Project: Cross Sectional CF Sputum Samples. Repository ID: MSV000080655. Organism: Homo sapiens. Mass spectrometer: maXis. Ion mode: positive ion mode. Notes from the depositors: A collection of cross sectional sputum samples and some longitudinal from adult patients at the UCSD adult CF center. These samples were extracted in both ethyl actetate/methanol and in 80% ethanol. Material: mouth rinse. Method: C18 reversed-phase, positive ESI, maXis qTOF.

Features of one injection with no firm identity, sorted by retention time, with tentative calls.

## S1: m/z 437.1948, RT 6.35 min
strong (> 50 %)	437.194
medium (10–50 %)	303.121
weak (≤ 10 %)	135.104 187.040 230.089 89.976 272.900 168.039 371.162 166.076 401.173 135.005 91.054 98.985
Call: Neutral losses: 2 H2O to 401.173. By mass alone: 91.054 C7H7+.

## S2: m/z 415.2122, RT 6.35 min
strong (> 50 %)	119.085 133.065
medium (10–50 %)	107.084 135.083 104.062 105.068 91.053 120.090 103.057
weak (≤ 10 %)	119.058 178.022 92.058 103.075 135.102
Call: Tentative composition C24H31O6+. A better scan would help confirm this.
Peaks:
  103.075: C5H11O2+
  104.062: C8H8+•
  119.085: C9H11+
  133.065: C9H9O+
  135.102: C6H15O3+

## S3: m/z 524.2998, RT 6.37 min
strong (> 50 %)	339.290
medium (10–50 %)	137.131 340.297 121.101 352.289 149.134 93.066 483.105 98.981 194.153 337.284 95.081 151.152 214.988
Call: Likely the lipid LPS 18:1 (C24H46NO9P, [M+H]+).
Peaks:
  121.101: C9H13+
  194.153: C12H20NO+
  339.290: C21H39O3+

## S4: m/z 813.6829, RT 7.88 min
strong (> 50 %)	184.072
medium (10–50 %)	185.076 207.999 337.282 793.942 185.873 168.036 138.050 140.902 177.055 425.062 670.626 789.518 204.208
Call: Tentative composition C47H94N2O6P+.

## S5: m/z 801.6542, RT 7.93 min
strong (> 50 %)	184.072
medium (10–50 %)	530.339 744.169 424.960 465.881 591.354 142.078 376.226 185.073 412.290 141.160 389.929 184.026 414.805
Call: A weak lead: PC O-38:2, C46H90NO7P, [M+H]+. The selected precursor is its M+1 isotope peak.

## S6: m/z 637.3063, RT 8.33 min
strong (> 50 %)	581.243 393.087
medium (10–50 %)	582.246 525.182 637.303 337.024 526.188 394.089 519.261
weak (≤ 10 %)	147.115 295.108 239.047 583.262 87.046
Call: Tentative composition C33H51O8P2+.
Candidates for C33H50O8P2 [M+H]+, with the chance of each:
  CC(C)(C)c1ccc(OP2(=O)OCC3(CO2)COP(=O)(Oc2ccc(C(C)(C)C)cc2C(C)(C)C)OC3)c(C(C)(C)C)c1 47%
  something else 53%
Peaks:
  239.047: C11H12O4P+
  393.087: C15H23O8P2+
  525.182: C25H35O8P2+
  526.188: C25H36O8P2+•
  581.243: C29H43O8P2+ loss of C4H8
  583.262: C29H45O8P2+ loss of C4H6
  637.303: C33H51O8P2+ (precursor)

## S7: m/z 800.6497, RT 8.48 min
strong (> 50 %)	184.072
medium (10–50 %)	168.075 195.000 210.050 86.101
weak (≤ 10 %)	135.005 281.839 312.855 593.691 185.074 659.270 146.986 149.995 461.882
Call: Tentative composition C46H91NO7P+.

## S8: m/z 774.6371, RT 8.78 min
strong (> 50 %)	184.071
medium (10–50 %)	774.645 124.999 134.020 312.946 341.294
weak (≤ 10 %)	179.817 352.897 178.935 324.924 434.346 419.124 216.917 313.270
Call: Tentative composition C44H89NO7P+. A better scan would help confirm this.

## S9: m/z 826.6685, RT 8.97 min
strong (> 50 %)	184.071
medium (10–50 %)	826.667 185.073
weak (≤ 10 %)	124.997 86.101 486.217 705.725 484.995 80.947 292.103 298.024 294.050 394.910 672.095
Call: Tentative composition C48H93NO7P+. A better scan would help confirm this.

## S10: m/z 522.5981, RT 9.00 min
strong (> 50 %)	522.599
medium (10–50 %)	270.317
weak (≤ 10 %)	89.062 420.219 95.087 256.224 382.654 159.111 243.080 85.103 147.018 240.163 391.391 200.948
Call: Tentative composition C36H76N+.

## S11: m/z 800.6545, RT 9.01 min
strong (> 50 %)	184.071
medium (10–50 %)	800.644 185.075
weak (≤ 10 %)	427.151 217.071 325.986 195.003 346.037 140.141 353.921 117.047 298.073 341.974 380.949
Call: Tentative composition C46H91NO7P+.

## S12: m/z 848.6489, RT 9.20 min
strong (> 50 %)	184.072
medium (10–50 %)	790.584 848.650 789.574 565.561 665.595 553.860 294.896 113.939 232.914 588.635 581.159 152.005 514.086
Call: Tentative composition C50H91NO7P+. A better scan would help confirm this.

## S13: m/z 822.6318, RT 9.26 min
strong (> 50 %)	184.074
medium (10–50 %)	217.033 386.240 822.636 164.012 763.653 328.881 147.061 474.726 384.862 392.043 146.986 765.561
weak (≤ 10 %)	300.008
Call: A weak lead: PC O-40:5, C48H88NO7P, [M+H]+. A better scan would help confirm this.
Peaks:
  184.074: C5H15NO4P+
  822.636: C48H89NO7P+ (precursor)

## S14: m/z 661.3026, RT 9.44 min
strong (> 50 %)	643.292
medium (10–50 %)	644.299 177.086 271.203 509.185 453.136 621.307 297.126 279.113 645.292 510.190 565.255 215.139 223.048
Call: Neutral losses: H2O to 643.292. Tentative formulas, best first: C39H41N4O6+, score 0.08.

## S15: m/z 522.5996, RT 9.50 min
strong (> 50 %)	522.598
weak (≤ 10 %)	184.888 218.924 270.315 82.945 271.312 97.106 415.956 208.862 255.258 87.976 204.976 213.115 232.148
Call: Tentative composition C36H76N+. A better scan would help confirm this.

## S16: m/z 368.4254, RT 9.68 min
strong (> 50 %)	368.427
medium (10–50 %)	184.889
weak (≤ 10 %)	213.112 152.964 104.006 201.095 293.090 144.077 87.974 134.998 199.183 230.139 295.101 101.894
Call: Tentative composition C25H54N+.

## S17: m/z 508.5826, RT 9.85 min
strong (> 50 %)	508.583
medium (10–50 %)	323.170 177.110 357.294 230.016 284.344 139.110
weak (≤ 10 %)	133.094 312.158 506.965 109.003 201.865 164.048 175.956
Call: Tentative composition C35H74N+. A better scan would help confirm this.

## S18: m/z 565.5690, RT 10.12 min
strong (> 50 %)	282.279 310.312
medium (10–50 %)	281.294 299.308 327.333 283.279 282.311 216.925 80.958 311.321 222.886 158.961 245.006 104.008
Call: Tentative composition C36H73N2O2+. A better scan would help confirm this.
Candidates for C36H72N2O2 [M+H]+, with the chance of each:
  N-[2-(hexadecanoylamino)ethyl]octadecanamide, CCCCCCCCCCCCCCCCCC(=O)NCCNC(=O)CCCCCCCCCCCCCCC 15%
  N-[4-(hexadecanoylamino)butyl]hexadecanamide, CCCCCCCCCCCCCCCC(=O)NCCCCNC(=O)CCCCCCCCCCCCCCC 9%
  something else 76%
Peaks:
  281.294: C18H37N2+
  282.279: C18H36NO+
  310.312: C20H40NO+

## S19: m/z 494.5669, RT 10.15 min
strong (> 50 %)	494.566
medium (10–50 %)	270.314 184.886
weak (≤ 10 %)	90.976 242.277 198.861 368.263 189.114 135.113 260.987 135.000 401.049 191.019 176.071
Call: Tentative composition C34H72N+.

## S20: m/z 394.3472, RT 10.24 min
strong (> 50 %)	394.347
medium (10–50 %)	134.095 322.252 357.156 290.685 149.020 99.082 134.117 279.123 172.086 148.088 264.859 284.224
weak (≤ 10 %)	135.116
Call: Tentative composition C28H44N+. The call may need more than this one scan.

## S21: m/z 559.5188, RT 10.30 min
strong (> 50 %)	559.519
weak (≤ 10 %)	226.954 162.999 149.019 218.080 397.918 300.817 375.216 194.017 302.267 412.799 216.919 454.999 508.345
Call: Tentative composition C34H68N2NaO2+. This ion alone may not settle the call.

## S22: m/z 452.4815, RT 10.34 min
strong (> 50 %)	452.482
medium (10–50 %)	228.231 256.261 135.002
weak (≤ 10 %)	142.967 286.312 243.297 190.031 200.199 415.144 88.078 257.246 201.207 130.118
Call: Tentative composition C30H62NO+.

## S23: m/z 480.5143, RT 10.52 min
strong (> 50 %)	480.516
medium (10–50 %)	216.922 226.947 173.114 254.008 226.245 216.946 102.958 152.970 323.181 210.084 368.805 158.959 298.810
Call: Tentative composition C32H66NO+. A better scan would help confirm this. Much of the strong signal is not assigned to this ion.

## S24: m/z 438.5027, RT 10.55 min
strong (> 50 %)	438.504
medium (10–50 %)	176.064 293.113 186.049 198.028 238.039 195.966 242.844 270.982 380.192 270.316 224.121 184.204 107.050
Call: Tentative composition C30H64N+. Much of the strong signal is not assigned to this ion.

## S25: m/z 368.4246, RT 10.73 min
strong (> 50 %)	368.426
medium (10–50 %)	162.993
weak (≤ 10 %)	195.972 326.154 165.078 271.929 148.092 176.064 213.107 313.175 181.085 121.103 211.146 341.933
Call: Tentative composition C25H54N+.

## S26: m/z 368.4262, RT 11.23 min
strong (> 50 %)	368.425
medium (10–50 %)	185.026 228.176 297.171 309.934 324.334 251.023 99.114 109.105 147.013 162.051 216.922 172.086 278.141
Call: Tentative composition C25H54N+. A better scan would help confirm this. Much of the strong signal is not assigned to this ion.

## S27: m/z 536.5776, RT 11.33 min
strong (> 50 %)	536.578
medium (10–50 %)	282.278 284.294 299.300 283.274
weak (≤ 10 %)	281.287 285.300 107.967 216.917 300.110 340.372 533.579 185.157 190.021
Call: Tentative composition C36H74NO+. A better scan would help confirm this.
